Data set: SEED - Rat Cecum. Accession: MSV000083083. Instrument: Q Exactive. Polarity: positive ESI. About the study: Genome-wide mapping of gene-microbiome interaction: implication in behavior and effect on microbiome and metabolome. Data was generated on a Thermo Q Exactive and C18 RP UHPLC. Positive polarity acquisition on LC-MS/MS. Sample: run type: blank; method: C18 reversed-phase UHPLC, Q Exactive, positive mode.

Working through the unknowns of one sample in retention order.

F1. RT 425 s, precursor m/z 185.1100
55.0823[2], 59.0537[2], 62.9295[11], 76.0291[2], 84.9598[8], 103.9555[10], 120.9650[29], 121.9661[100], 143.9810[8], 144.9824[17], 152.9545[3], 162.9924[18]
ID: Reads as inorganic or metal-containing ion. Estimated probability 0.80.

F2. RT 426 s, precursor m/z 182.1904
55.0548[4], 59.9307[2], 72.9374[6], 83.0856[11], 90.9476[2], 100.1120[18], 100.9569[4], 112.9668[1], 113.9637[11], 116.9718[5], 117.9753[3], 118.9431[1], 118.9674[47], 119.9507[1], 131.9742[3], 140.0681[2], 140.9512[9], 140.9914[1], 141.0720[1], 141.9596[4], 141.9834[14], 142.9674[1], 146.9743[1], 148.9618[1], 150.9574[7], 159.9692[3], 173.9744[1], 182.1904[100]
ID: The ion is C12H24N+.

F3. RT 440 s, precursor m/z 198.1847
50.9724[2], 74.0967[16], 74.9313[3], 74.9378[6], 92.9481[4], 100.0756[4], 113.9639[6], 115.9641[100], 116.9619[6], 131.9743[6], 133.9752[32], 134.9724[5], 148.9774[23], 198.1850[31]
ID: The ion is C12H24NO+. A better scan would help confirm this. Much of the strong signal is not assigned to this ion.

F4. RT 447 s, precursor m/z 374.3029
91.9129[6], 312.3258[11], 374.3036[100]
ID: Ion formula probably C22H41NNaO2+. Another ion of the same compound would help confirm this.

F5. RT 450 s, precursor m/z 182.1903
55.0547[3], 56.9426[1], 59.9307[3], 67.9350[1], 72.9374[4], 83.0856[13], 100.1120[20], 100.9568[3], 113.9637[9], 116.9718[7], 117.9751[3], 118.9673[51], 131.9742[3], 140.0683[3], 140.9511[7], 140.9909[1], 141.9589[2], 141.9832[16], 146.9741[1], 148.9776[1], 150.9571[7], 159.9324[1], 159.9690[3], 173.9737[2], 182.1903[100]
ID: The ion is C12H24N+.

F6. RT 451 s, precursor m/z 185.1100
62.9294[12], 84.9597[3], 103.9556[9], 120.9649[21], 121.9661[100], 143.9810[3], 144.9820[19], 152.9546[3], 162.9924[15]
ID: Reads as inorganic or metal-containing ion. Estimated probability 0.80.

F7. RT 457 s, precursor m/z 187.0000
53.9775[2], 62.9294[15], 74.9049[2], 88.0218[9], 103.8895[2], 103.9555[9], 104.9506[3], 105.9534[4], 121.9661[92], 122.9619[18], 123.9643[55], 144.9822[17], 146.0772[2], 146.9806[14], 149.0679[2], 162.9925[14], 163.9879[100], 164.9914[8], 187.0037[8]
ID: Reads as inorganic or metal-containing ion. Estimated probability 0.80.

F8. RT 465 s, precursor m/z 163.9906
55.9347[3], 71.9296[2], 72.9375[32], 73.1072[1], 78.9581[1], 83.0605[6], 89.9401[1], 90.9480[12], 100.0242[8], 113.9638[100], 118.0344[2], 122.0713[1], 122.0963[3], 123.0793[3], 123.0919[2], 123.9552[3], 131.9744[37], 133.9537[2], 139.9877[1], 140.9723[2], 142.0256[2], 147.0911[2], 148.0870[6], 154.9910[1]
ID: Reads as inorganic or metal-containing ion. Estimated probability 0.80.

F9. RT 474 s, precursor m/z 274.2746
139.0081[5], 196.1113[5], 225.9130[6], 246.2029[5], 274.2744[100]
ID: Ion formula probably C16H36NO2+.

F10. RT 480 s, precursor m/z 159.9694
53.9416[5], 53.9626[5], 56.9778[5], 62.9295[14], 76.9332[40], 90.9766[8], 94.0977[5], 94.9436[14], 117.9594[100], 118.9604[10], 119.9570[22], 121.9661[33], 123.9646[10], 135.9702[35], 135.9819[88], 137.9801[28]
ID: Reads as inorganic or metal-containing ion. Estimated probability 0.80.

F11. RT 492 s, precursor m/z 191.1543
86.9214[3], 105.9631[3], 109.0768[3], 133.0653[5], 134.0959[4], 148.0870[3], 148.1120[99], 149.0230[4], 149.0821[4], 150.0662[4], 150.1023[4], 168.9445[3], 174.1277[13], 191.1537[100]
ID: Likely formula C12H18N2 ([M+H]+, ion C12H19N2+). A better scan would help confirm this. Estimated probability 0.84.
Fragment ions: 134.0959: C9H12N+ (C3H7N lost); 148.1120: C10H14N+ (C2H5N lost); 174.1277: C12H16N+ (NH3 lost); 191.1537: precursor

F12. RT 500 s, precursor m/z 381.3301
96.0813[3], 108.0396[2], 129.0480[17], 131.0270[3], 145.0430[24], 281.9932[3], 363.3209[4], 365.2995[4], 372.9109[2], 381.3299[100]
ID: Losses from the precursor: H2O to 363.3209.

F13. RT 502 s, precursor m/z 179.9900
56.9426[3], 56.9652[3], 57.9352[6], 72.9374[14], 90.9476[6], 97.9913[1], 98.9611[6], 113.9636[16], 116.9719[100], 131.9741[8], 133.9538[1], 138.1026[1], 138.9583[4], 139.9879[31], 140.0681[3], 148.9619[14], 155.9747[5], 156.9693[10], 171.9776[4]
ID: Reads as inorganic or metal-containing ion. Estimated probability 0.80.

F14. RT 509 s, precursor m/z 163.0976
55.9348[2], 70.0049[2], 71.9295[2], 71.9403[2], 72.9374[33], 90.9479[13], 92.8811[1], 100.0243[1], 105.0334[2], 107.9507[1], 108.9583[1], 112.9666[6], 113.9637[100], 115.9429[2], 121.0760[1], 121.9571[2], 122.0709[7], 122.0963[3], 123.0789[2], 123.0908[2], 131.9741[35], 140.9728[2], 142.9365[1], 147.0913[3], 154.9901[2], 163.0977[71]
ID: Ion formula probably C8H11N4+. The call may need more than this one scan. Much of the strong signal is not assigned to this ion.

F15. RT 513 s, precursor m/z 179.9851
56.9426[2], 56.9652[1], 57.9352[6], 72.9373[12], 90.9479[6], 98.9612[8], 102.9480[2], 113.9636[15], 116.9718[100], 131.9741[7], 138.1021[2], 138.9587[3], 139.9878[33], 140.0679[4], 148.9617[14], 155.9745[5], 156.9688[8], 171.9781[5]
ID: Reads as iron adduct ion (FeC5H6N3O+). Estimated probability 0.97.

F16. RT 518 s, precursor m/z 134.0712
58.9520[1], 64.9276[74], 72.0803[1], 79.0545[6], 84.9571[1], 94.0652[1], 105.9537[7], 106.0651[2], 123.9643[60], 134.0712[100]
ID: The ion is C7H8N3+. Much of the strong signal is not assigned to this ion.
